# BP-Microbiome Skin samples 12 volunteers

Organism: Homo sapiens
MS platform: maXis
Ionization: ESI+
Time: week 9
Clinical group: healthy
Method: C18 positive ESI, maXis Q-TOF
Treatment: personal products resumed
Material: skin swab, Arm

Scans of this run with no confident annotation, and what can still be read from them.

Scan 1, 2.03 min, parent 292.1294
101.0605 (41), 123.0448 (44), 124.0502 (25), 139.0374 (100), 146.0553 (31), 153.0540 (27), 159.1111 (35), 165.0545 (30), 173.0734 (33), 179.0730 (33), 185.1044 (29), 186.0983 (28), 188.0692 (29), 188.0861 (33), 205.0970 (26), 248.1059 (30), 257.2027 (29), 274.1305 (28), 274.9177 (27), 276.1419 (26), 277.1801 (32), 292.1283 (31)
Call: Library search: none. Formula candidates: C14H18N3O4+ 0.30. Small ions: 123.0448 C7H7O2+.

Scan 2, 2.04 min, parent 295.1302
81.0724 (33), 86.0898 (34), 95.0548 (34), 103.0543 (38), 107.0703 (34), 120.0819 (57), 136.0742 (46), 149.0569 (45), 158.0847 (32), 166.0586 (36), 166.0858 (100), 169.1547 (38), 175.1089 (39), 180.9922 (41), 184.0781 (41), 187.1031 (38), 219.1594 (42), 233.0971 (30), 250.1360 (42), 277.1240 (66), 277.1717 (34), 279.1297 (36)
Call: Tentative composition C14H19N2O5+.

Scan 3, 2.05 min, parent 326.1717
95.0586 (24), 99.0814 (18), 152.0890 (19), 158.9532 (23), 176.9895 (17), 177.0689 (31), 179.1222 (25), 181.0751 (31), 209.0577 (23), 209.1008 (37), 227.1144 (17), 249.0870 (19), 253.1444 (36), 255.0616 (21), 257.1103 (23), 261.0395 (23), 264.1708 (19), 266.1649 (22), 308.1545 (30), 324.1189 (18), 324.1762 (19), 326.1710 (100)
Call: Tentative composition C15H24N3O5+. A better scan would help confirm this.

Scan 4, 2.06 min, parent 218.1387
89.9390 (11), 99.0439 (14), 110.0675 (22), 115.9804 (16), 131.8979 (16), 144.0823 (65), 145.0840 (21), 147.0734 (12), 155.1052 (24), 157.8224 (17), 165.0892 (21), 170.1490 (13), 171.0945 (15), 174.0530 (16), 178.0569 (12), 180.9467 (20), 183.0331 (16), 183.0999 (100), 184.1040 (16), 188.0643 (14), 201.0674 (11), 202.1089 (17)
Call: Composition C10H20NO4+; not identified further. Much of the strong signal is not assigned to this ion.

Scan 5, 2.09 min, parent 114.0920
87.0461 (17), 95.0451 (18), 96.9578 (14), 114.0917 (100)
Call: Tentative composition C6H12NO+. A better scan would help confirm this.

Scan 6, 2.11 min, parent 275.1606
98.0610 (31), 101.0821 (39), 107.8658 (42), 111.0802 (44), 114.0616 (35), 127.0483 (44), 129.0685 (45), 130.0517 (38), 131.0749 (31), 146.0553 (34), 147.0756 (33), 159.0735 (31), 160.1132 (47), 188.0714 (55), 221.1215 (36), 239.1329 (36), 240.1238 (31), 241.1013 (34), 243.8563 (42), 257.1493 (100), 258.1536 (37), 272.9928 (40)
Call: Tentative composition C12H23N2O5+. A better scan would help confirm this. Much of the strong signal is not assigned to this ion.

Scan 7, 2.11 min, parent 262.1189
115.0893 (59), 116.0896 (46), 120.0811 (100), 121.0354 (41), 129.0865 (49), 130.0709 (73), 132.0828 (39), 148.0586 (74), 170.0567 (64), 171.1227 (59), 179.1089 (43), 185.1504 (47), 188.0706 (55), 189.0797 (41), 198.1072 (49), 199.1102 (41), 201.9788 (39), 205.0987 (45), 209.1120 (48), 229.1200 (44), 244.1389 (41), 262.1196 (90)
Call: Tentative composition C13H16N3O3+. A better scan would help confirm this. Much of the strong signal is not assigned to this ion.

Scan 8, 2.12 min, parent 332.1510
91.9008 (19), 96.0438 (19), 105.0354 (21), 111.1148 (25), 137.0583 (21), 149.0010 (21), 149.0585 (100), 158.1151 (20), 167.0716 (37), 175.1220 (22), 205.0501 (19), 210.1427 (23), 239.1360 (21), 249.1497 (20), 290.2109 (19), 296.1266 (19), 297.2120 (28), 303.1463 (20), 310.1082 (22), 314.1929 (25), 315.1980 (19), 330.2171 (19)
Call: Tentative composition C18H22NO5+. A better scan would help confirm this. Much of the strong signal is not assigned to this ion.

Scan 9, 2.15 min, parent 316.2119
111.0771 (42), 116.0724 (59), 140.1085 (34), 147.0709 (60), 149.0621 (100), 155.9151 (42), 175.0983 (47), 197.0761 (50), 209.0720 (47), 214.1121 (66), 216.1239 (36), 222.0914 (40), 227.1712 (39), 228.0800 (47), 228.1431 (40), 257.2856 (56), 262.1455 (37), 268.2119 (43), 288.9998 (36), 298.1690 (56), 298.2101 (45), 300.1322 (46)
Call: Tentative composition C16H30NO5+. This spectrum alone may not be enough to confirm it. Much of the strong signal is not assigned to this ion.

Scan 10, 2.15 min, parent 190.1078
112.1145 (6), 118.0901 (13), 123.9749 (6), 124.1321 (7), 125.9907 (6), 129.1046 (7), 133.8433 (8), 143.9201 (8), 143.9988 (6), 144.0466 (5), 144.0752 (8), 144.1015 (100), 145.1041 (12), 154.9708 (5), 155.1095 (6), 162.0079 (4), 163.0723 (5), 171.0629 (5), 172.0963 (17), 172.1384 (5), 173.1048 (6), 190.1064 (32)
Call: Composition C8H16NO4+; not identified further. Likely class: Carboxylic acids and derivatives. A better scan would help confirm this. Estimated probability 0.98.
Assigned peaks: 190.1064 C8H16NO4+ precursor | 172.0963 C8H14NO3+ | 144.1015 C7H14NO2+

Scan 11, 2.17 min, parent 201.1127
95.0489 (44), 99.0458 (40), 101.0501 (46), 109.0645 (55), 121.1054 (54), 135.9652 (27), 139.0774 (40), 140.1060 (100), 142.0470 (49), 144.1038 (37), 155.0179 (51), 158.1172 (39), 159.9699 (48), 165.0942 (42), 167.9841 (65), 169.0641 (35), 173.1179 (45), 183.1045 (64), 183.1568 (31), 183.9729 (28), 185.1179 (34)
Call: Tentative composition C10H17O4+. A better scan would help confirm this. Much of the strong signal is not assigned to this ion.

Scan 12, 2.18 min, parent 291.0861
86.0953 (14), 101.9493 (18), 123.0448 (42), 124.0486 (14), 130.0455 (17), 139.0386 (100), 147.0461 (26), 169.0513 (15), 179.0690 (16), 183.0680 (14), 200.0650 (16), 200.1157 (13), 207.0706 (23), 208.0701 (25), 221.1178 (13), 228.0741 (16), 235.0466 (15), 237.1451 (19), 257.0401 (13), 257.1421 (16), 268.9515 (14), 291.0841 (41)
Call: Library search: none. Formula: undetermined. Small ions: 123.0448 C7H7O2+, 86.0953 C5H12N+.

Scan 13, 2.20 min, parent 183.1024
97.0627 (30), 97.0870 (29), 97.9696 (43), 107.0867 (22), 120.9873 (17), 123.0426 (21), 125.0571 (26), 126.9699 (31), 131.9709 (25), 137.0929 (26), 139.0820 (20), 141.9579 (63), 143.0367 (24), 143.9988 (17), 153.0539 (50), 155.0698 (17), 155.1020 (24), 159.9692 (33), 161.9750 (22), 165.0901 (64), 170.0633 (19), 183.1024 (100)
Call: Tentative composition C10H15O3+.

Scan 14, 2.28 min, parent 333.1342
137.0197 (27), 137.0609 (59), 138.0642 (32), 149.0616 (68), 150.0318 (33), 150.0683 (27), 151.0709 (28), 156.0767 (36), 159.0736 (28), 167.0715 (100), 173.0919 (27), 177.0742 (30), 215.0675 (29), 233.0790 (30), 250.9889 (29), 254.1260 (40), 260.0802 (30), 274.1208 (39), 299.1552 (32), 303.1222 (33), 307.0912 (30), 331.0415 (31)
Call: Tentative composition C18H21O6+. Much of the strong signal is not assigned to this ion.

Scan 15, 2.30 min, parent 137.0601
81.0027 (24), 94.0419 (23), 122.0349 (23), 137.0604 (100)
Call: Ion C8H9O2+, likely [M+H]+ of C8H8O2; structure open. Estimated probability 0.79.
Possible structures for C8H8O2 [M+H]+ (probability): 7-methyl-2H-furo[2,3-c]pyran, CC1=C2OCC=C2C=CO1, p=0.17 | 2,7-dimethyl-6-oxabicyclo[3.1.1]hepta-1,3,5(7)-trien-3-ol, Cc1c(O)cc2c(C)c1O2, p=0.09 | 6-methoxy-2-oxabicyclo[2.2.2]octa-1(6),4,7-triene, COc1cc2ccc1OC2, p=0.09 | other, p=0.65

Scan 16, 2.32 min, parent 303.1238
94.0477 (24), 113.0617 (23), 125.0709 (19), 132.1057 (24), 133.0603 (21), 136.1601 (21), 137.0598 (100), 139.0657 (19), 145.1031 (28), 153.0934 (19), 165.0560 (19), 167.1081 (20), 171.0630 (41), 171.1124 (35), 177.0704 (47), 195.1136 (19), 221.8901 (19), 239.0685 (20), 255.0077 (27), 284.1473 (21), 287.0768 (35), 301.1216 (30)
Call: Tentative composition C17H19O5+. A better scan would help confirm this. Much of the strong signal is not assigned to this ion.

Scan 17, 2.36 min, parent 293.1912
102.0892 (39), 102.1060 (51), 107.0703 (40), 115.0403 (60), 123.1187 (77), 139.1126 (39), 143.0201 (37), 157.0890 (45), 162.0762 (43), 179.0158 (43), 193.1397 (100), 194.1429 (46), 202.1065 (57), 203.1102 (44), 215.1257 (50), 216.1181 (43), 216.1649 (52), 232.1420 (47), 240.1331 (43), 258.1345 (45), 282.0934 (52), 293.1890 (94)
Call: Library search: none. Formula: undetermined. Small ions: 107.0703 C4H11O3+.

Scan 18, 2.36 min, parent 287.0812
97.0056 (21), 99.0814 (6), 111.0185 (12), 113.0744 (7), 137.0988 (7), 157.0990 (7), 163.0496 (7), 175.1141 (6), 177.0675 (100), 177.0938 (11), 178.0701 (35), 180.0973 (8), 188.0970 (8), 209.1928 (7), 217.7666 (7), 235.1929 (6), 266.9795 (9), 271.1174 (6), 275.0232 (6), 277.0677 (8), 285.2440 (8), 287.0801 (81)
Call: Tentative composition C9H21O6P2+. Estimated probability 0.57.
Assigned peaks: 287.0801 C9H21O6P2+ precursor | 177.0675 C7H14O3P+ | 99.0814 C6H11O+ | 97.0056 CH6O3P+
Possible structures for C9H20O6P2 [M+H]+ (probability): CCC1(COP(C)(=O)OC)COP(C)(=O)OC1, p=0.43 | other, p=0.57

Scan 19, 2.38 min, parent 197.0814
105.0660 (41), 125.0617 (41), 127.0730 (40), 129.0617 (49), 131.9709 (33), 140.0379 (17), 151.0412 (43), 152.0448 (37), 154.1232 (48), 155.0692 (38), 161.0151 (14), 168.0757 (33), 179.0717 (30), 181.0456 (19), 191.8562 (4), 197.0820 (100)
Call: Composition C10H13O4+; not identified further. A better scan would help confirm this. Much of the strong signal is not assigned to this ion.

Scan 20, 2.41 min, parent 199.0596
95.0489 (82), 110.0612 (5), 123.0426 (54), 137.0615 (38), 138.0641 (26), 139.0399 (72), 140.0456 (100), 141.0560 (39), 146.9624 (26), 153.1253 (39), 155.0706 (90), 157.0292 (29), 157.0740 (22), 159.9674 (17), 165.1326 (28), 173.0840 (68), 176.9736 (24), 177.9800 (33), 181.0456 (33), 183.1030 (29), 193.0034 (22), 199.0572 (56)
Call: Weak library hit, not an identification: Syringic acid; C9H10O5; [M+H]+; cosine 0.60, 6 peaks. Formula candidates: C9H11O5+ 0.84. The first would be C9H10O5 as [M+H]+. If C9H11O5+: assigned ions: 155.0706 C8H11O3+, 139.0399 C7H7O3+, 123.0426 C7H7O2+, 95.0489 C6H7O+. Precursor loses CO2 to 155.0706.

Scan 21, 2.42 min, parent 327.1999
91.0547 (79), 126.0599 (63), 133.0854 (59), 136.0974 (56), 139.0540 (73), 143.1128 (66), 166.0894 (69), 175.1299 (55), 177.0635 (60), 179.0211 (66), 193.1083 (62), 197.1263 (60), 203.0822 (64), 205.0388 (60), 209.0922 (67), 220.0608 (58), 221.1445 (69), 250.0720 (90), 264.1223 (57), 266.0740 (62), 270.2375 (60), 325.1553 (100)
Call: Composition C14H31O8+; not identified further. A better scan would help confirm this. Much of the strong signal is not assigned to this ion.

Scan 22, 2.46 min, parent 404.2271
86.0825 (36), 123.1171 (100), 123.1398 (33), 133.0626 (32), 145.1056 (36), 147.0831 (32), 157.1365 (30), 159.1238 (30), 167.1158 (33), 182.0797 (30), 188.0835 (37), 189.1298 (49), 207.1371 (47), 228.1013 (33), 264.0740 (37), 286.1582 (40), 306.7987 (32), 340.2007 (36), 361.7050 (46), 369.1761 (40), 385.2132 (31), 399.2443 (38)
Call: Tentative composition C19H34NO8+. A better scan would help confirm this. Much of the strong signal is not assigned to this ion.
